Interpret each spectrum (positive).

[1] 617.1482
• 232.073 1
• 308.028 4 = C15H9NaO6+•
• 309.041 4 = C17H9O6+
• 321.038 5 = C16H10NaO6+
• 331.100 13 = C12H20NaO9+
• 333.038 5 = C17H10NaO6+
• 349.033 5 = C17H10NaO7+
• 350.039 2
• 351.049 5 = C17H12NaO7+
• 379.047 2
• 381.058 10 = C18H14NaO8+
• 382.065 1
• 409.057 1
• 435.069 9 = C21H16NaO9+ (loss of C6H14O6)
• 436.081 4
• 453.080 26 = C21H18NaO10+ (loss of C6H12O5)
• 454.081 8
• 471.090 6 = C21H20NaO11+ (loss of C6H10O4)
• 497.114 3
• 599.138 7 = C27H28NaO14+ (loss of H2O)
• 600.151 3
• 617.148 100 = C27H30NaO15+ precursor
Assignment: Likely 2''-O-rhamnosylisoorietin, CC1OC(OC2C(c3c(O)cc4oc(-c5ccc(O)c(O)c5)cc(=O)c4c3O)OC(CO)C(O)C2O)C(O)C(O)C1O or a close isomer (C27H30O15, [M+Na]+). Elutes at 2.7 min.

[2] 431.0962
• 155.070 34 = C8H11O3+
• 173.081 8
• 287.055 16 = C15H11O6+ (loss of C6H8O4)
• 299.055 100 = C16H11O6+ (loss of C5H8O4)
• 300.059 19
• 311.055 17 = C17H11O6+ (loss of C4H8O4)
• 313.071 14 = C17H13O6+ (loss of C4H6O4)
• 323.055 17 = C18H11O6+ (loss of C3H8O4)
• 325.070 23 = C18H13O6+ (loss of C3H6O4)
• 329.065 41 = C17H13O7+ (loss of C4H6O3)
• 339.054 8
• 339.093 17
• 353.066 32 = C19H13O7+ (loss of C2H6O3)
• 367.081 30 = C20H15O7+ (loss of CH2O2 + H2O)
• 368.086 8
• 369.068 10
• 379.082 16
• 395.076 50 = C21H15O8+ (loss of 2 H2O)
• 396.079 12
• 397.092 17
• 413.087 30 = C21H17O9+ (loss of H2O)
• 414.090 10
Assignment: Likely formula C21H18O10 ([M+H]+, ion C21H19O10+). Likely class: Flavonoids. Elutes at 2.9 min.
Possible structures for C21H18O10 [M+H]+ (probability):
  Derhamnosylmaysin, CC1OC(c2c(O)cc3oc(-c4ccc(O)c(O)c4)cc(=O)c3c2O)C(O)C(O)C1=O (12%)
  none of these (88%)

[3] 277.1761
• 87.045 54 = C4H7O2+ (loss of C8H18N2O3)
• 149.025 3
• 158.082 5 = C7H12NO3+ (loss of C5H13NO2)
• 172.097 100 = C8H14NO3+ (loss of C4H11NO2)
• 173.100 10
• 232.120 2
Assignment: Best ion formula, uncertain: C12H25N2O5+. Elutes at 2.9 min.

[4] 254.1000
• 87.045 58 = C4H7O2+ (loss of C6H10NNaO3)
• 88.049 4
• 95.087 4
• 101.060 9 = C5H9O2+ (loss of C5H8NNaO3)
• 172.097 100 = C8H14NO3+ (loss of C2H3NaO2)
• 173.103 11
• 186.113 12 = C9H16NO3+ (loss of CHNaO2)
• 194.082 6 = C10H12NO3+ (loss of H5NaO2)
• 232.931 4
• 250.940 2
• 254.100 15 = C10H17NNaO5+ precursor
Assignment: [M+Na]+ of C10H17NO5; best candidate, uncertain: 2-[acetyl(2-acetyloxyethyl)amino]ethyl acetate, CC(=O)OCCN(CCOC(C)=O)C(C)=O. Likely class: Carboxylic acids and derivatives. Elutes at 3.0 min.
Possible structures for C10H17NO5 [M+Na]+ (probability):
  2-[acetyl(2-acetyloxyethyl)amino]ethyl acetate, CC(=O)OCCN(CCOC(C)=O)C(C)=O (65%)
  none of these (35%)

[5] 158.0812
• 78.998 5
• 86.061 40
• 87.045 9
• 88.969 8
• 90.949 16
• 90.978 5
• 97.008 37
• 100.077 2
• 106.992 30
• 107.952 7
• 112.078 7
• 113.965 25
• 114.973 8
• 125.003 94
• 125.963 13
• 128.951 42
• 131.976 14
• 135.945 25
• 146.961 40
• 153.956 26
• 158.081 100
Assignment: Ion formula C7H12NO3+; adduct and structure open. This ion alone may not settle the call. Much of the strong signal is not assigned to this ion. Elutes at 3.0 min.

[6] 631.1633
• 321.037 17 = C16H10NaO6+
• 322.048 5
• 333.037 21 = C17H10NaO6+
• 334.046 4
• 349.032 18 = C17H10NaO7+
• 350.043 5
• 351.049 8 = C17H12NaO7+
• 379.041 8
• 381.059 14 = C18H14NaO8+
• 382.069 4
• 409.061 5
• 417.065 3
• 435.068 26 = C21H16NaO9+ (loss of C7H16O6)
• 436.080 5
• 453.021 4
• 453.079 72 = C21H18NaO10+ (loss of C7H14O5)
• 454.083 19
• 467.103 5
• 485.111 3
• 599.136 33 = C27H28NaO14+ (loss of CH4O)
• 600.140 11
• 631.162 100 = C28H32NaO15+ precursor
Assignment: [M+Na]+ of C28H32O15; a weak lead is COc1cc2oc(-c3ccc(O)c(O)c3)cc(=O)c2c(O)c1C1OC(CO)C(O)C(O)C1OC1OC(C)C(O)C(O)C1O or something close to it. Elutes at 3.1 min.

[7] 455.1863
• 87.045 1 = C4H7O2+
• 89.061 1
• 92.002 1
• 93.072 1
• 103.040 1 = C4H7O3+
• 121.102 1 = C9H13+
• 133.103 6
• 135.081 1 = C9H11O+
• 137.098 4
• 147.119 1
• 149.133 1 = C11H17+
• 151.113 1
• 163.150 1
• 173.134 1
• 191.143 12 = C13H19O+
• 201.112 13 = C10H17O4+
• 209.156 4
• 289.169 1
• 293.177 5
• 295.189 1 = C15H28NaO4+ (loss of C5H4O6)
• 421.246 1
• 455.188 100 = C20H32NaO10+ precursor
Assignment: Best ion formula, uncertain: C20H32NaO10+. This ion alone may not settle the call. Elutes at 3.0 min.

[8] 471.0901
• 87.045 2 = C4H7O2+
• 89.061 2
• 97.030 2 = C5H5O2+
• 102.092 4
• 125.098 4
• 127.113 3
• 136.917 1
• 172.099 6
• 185.042 12 = C6H10NaO5+
• 202.110 2
• 254.103 2
• 308.029 10 = C15H9NaO6+•
• 309.036 21 = C15H10NaO6+ (loss of C6H10O5)
• 338.303 2
• 373.202 2
• 415.312 2
• 471.090 100 = C21H20NaO11+ precursor
Assignment: [M+Na]+ of C21H20O11; a weak lead is Kaempferol-3-O-glucoside, O=c1c(OC2OC(CO)C(O)C(O)C2O)c(-c2ccc(O)cc2)oc2cc(O)cc(O)c12 or something close to it. Elutes at 2.8 min.
Possible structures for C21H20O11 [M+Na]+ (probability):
  Kaempferol-3-O-glucoside, O=c1c(OC2OC(CO)C(O)C(O)C2O)c(-c2ccc(O)cc2)oc2cc(O)cc(O)c12 (32%)
  Cyanidin 3-Galactoside, [O-]c1cc(-c2[o+]c3cc(O)cc(O)c3cc2OC2OC(CO)C(O)C(O)C2O)ccc1O (10%)
  kaempferol-7-O-hexoside, O=c1c(O)c(-c2ccc(O)cc2)oc2cc(OC3OC(CO)C(O)C(O)C3O)cc(O)c12 (3%)
  none of these (55%)

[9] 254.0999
• 81.071 3
• 86.062 3
• 87.045 47 = C4H7O2+ (loss of C6H10NNaO3)
• 88.049 3
• 101.060 8 = C5H9O2+ (loss of C5H8NNaO3)
• 172.097 100 = C8H14NO3+ (loss of C2H3NaO2)
• 173.101 10
• 186.113 12 = C9H16NO3+ (loss of CHNaO2)
• 194.082 6 = C10H12NO3+ (loss of H5NaO2)
Assignment: [M+Na]+ of C10H17NO5; best candidate, uncertain: 2-[acetyl(2-acetyloxyethyl)amino]ethyl acetate, CC(=O)OCCN(CCOC(C)=O)C(C)=O. Likely class: Carboxylic acids and derivatives. Elutes at 2.9 min.
Possible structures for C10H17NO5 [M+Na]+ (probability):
  2-[acetyl(2-acetyloxyethyl)amino]ethyl acetate, CC(=O)OCCN(CCOC(C)=O)C(C)=O (65%)
  none of these (35%)

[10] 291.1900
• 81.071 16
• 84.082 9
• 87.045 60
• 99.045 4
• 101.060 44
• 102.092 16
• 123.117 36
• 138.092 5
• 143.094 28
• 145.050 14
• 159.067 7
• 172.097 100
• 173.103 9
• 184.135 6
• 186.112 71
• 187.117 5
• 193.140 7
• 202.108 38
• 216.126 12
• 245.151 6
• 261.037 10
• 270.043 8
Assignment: By mass alone: 123.117 C9H15+, 102.092 C5H12NO+, 101.060 C5H9O2+, 87.045 C4H7O2+. Candidate ion formulas, none certain: C13H27N2O5+ (74% of fragment height). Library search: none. Elutes at 2.7 min.

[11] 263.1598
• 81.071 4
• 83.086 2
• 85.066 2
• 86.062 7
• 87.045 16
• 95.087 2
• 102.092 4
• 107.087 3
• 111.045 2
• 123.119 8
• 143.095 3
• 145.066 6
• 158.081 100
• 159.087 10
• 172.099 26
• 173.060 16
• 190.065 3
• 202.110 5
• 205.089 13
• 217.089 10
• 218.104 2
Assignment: By mass alone: 87.045 C4H7O2+. Candidate ion formulas, none certain: C11H23N2O5+ (43% of fragment height). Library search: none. Elutes at 2.9 min.

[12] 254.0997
• 86.061 2
• 87.045 56 = C4H7O2+ (loss of C6H10NNaO3)
• 88.049 3
• 101.060 7 = C5H9O2+ (loss of C5H8NNaO3)
• 172.097 100 = C8H14NO3+ (loss of C2H3NaO2)
• 173.100 13
• 186.112 13 = C9H16NO3+ (loss of CHNaO2)
• 194.080 6 = C8H13NNaO3+ (loss of C2H4O2)
• 249.096 3
• 254.100 15 = C10H17NNaO5+ precursor
Assignment: [M+Na]+ of C10H17NO5; best candidate, uncertain: 2-[acetyl(2-acetyloxyethyl)amino]ethyl acetate, CC(=O)OCCN(CCOC(C)=O)C(C)=O. Likely class: Carboxylic acids and derivatives. Elutes at 2.8 min.
Possible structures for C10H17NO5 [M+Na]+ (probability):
  2-[acetyl(2-acetyloxyethyl)amino]ethyl acetate, CC(=O)OCCN(CCOC(C)=O)C(C)=O (65%)
  none of these (35%)

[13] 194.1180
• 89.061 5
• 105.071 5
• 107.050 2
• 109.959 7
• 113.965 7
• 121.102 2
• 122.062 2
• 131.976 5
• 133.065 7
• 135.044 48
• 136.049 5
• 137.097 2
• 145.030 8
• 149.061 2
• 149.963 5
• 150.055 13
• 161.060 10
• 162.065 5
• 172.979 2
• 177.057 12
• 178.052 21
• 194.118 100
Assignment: Ion formula C11H16NO2+; adduct and structure open. Elutes at 3.0 min.

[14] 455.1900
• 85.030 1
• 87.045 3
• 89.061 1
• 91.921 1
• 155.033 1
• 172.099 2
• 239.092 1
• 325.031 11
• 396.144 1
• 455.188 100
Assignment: Best ion formula, uncertain: C20H32NaO10+. This ion alone may not settle the call. Elutes at 2.6 min.

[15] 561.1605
• 85.029 69 = C4H5O2+
• 87.045 11
• 89.061 24
• 283.060 94 = C16H11O5+
• 284.068 27 = C16H12O5+•
• 295.065 22
• 307.063 20
• 313.070 56 = C17H13O6+
• 323.098 22 = C12H19O10+
• 337.069 39
• 351.092 44 = C13H19O11+
• 353.065 39 = C19H13O7+
• 363.091 25
• 379.082 81 = C21H15O7+ (loss of C6H14O6)
• 380.090 25 = C21H16O7+•
• 381.105 32 = C14H21O12+ (loss of C13H8O)
• 397.092 100 = C21H17O8+ (loss of C6H12O5)
• 398.102 24 = C21H18O8+•
• 399.108 12
• 415.102 72 = C21H19O9+ (loss of C6H10O4)
• 416.113 22 = C21H20O9+•
• 417.124 24
Assignment: Likely cassiaoccidentalin A, CC1OC(c2c(O)cc3oc(-c4ccc(O)cc4)cc(=O)c3c2O)C(OC2OC(C)C(O)C(O)C2O)C(=O)C1O or a close isomer (C27H28O13, [M+H]+). Likely class: Flavonoids. Elutes at 3.1 min.
Possible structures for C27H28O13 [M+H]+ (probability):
  cassiaoccidentalin A, CC1OC(c2c(O)cc3oc(-c4ccc(O)cc4)cc(=O)c3c2O)C(OC2OC(C)C(O)C(O)C2O)C(=O)C1O (16%)
  CC1OC(c2c(O)cc(O)c3c(=O)cc(-c4ccc(O)cc4)oc23)C(OC2OC(C)C(O)C(O)C2O)C(=O)C1O (4%)
  none of these (80%)

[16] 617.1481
• 89.061 5 = C4H9O2+
• 133.066 9
• 143.832 5
• 161.062 31
• 193.088 15
• 207.068 8
• 333.043 6 = C10H14NaO11+
• 349.038 7 = C10H14NaO12+
• 367.085 8 = C11H20NaO12+
• 380.050 8 = C18H13NaO8+•
• 381.065 7 = C11H18NaO13+
• 435.074 6 = C14H20NaO14+ (loss of C13H10O)
• 453.079 35 = C21H18NaO10+ (loss of C6H12O5)
• 526.114 6 = C26H22O12+•
• 617.147 100 = C27H30NaO15+ precursor
Assignment: Likely 2''-O-rhamnosylisoorietin, CC1OC(OC2C(c3c(O)cc4oc(-c5ccc(O)c(O)c5)cc(=O)c4c3O)OC(CO)C(O)C2O)C(O)C(O)C1O or a close isomer (C27H30O15, [M+Na]+). A better scan would help confirm this. Elutes at 3.0 min.
Possible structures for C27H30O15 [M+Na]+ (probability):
  2''-O-rhamnosylisoorietin, CC1OC(OC2C(c3c(O)cc4oc(-c5ccc(O)c(O)c5)cc(=O)c4c3O)OC(CO)C(O)C2O)C(O)C(O)C1O (7%)
  Orientin 2''-O-rhamnoside, CC1OC(OC2C(c3c(O)cc(O)c4c(=O)cc(-c5ccc(O)c(O)c5)oc34)OC(CO)C(O)C2O)C(O)C(O)C1O (7%)
  none of these (86%)

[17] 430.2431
• 81.071 7 = C6H9+
• 84.081 5 = C5H10N+ tetrahydropyridinium (piperidine type)
• 87.045 2
• 95.086 2
• 99.045 6 = C5H7O2+
• 102.092 8 = C5H12NO+
• 115.039 11 = C5H7O3+ from *C(=O)CCC(=O)OC
• 123.117 23 = C9H15+
• 159.065 27 = C7H11O4+ from *CCOC(=O)CCC(=O)OC
• 160.069 3
• 176.092 3
• 207.138 2
• 216.123 100 = C10H18NO4+
• 217.127 12
• 242.139 3
• 430.243 32 = C21H36NO8+ precursor
Assignment: Likely COC(=O)CCC(=O)OCCN1C(C)(C)CC(OC(=O)CCC(=O)OC)CC1(C)C (C21H35NO8, [M+H]+). Likely class: Carboxylic acids and derivatives. Elutes at 2.5 min.
Possible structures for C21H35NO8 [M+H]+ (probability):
  COC(=O)CCC(=O)OCCN1C(C)(C)CC(OC(=O)CCC(=O)OC)CC1(C)C (78%)
  none of these (22%)

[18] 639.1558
• 85.029 13 = C4H5O2+
• 97.030 5
• 127.039 6 = C6H7O3+
• 129.055 4 = C6H9O3+
• 145.051 4
• 299.054 5 = C16H11O6+
• 303.001 3
• 303.050 100 = C15H11O7+
• 304.053 19
• 305.060 2
• 317.070 2
• 331.045 3
• 331.081 52 = C17H15O7+
• 332.085 12
• 373.037 3
• 395.209 2
• 413.095 2
• 431.106 4
• 449.115 2
Assignment: Likely formula C28H30O17 ([M+H]+, ion C28H31O17+). Elutes at 2.8 min.

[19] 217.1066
• 81.071 2
• 83.051 7
• 86.061 18
• 87.045 55 = C4H7O2+ (loss of C6H10O3)
• 88.077 2
• 89.061 3
• 101.060 13 = C5H9O2+ (loss of C5H8O3)
• 111.044 22 = C6H7O2+ (loss of C4H10O3)
• 127.077 2
• 129.056 8
• 130.087 2
• 144.104 5
• 155.070 44 = C8H11O3+ (loss of C2H6O2)
• 156.075 4
• 158.081 100
• 159.086 6
• 172.099 16
• 172.955 6
• 173.081 35 = C8H13O4+ (loss of C2H4O)
• 174.086 2
• 194.946 6
• 217.106 43 = C10H17O5+ precursor
Assignment: Ion formula C10H17O5+; adduct and structure open. Possibly formed in the source. Elutes at 3.0 min.

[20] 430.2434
• 81.071 7 = C6H9+
• 84.081 7 = C5H10N+ tetrahydropyridinium (piperidine type)
• 99.044 6 = C5H7O2+
• 102.092 7 = C5H12NO+
• 115.039 11 = C5H7O3+ from *C(=O)CCC(=O)OC
• 123.117 23 = C9H15+
• 124.120 2
• 159.065 27 = C7H11O4+ from *CCOC(=O)CCC(=O)OC
• 160.068 2
• 176.092 4
• 216.123 100 = C10H18NO4+
• 217.126 12
• 242.138 4
• 430.243 32 = C21H36NO8+ precursor
Assignment: Likely COC(=O)CCC(=O)OCCN1C(C)(C)CC(OC(=O)CCC(=O)OC)CC1(C)C (C21H35NO8, [M+H]+). Likely class: Carboxylic acids and derivatives. Elutes at 2.6 min.
Possible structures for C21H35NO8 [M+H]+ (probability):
  COC(=O)CCC(=O)OCCN1C(C)(C)CC(OC(=O)CCC(=O)OC)CC1(C)C (78%)
  none of these (22%)

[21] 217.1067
• 83.050 15 = C5H7O+ (loss of C5H10O4)
• 85.066 6
• 86.061 12
• 87.045 40 = C4H7O2+ (loss of C6H10O3)
• 89.024 2
• 89.060 8 = C4H9O2+ (loss of C6H8O3)
• 101.060 20 = C5H9O2+ (loss of C5H8O3)
• 111.044 55 = C6H7O2+ (loss of C4H10O3)
• 112.049 3
• 127.077 4
• 129.055 23 = C6H9O3+ (loss of C4H8O2)
• 130.088 2
• 144.103 3
• 155.070 100 = C8H11O3+ (loss of C2H6O2)
• 156.076 11
• 158.081 80
• 172.099 12
• 173.081 85 = C8H13O4+ (loss of C2H4O)
• 174.087 6
• 190.965 2
• 199.100 9
• 217.107 78 = C10H17O5+ precursor
Assignment: [M+H]+ of C10H16O5; best candidate, uncertain: Lactone G (AA-DEG), O=C1CCCCC(=O)OCCOCCO1. A better scan would help confirm this. Elutes at 2.6 min.
Possible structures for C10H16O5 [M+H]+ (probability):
  Lactone G (AA-DEG), O=C1CCCCC(=O)OCCOCCO1 (58%)
  none of these (42%)

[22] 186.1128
• 79.022 3
• 83.087 3
• 84.045 11 = C4H6NO+ (loss of C5H10O2)
• 84.961 5
• 86.061 6 = C4H8NO+ (loss of C5H8O2)
• 87.045 26 = C4H7O2+ (loss of C5H9NO)
• 88.022 20
• 90.949 5
• 93.037 6
• 101.060 100 = C5H9O2+ (loss of C4H7NO)
• 102.065 5
• 105.936 6
• 123.947 6
• 128.953 7
• 135.946 3
• 136.954 3
• 146.963 4
• 153.958 4
• 163.115 7
• 163.943 11
• 181.951 9
• 186.112 32 = C9H16NO3+ precursor
Assignment: Best ion formula, uncertain: C9H16NO3+. Elutes at 3.0 min.

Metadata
Sample origin: Zea mays
MS platform: Q-Exactive
Method: Q-Exactive LC-MS/MS
Health: infected
Title: 3D-Maize I
